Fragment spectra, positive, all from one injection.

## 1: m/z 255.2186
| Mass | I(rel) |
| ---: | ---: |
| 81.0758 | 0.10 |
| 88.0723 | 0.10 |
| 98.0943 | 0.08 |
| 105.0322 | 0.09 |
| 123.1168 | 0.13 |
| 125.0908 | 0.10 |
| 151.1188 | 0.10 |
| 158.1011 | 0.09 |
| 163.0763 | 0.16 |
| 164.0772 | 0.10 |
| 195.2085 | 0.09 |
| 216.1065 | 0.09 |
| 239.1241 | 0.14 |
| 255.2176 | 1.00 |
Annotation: No confident match or formula. RT 4.2 min.

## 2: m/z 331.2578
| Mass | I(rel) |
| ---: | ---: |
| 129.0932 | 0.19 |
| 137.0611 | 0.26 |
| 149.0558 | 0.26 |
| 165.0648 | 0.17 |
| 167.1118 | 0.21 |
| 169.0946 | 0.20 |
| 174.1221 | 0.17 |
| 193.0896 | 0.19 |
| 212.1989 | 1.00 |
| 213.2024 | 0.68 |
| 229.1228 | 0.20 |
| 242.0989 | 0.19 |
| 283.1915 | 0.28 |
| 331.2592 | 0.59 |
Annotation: Not annotated. RT 4.4 min.

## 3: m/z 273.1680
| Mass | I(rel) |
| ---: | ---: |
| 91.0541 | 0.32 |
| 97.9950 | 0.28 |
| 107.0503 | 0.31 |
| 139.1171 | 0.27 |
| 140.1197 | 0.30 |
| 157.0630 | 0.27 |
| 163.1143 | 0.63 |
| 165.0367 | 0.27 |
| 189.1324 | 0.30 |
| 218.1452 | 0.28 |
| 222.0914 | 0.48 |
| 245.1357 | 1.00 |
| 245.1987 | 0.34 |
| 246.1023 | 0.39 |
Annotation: Precursor loses C2H4 to 245.1357. Fragments with one fitting formula: 91.0541 C7H7+. Often a marker: 91.0541 (benzyl or tropylium); isomers are possible. RT 4.5 min.

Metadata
Source: Homo sapiens
Acquired on: maXis
Material: skin swab, index finger
Method: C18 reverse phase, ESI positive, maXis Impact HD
Clinical group: healthy
Extract: ethanol-water (1:1)
Title: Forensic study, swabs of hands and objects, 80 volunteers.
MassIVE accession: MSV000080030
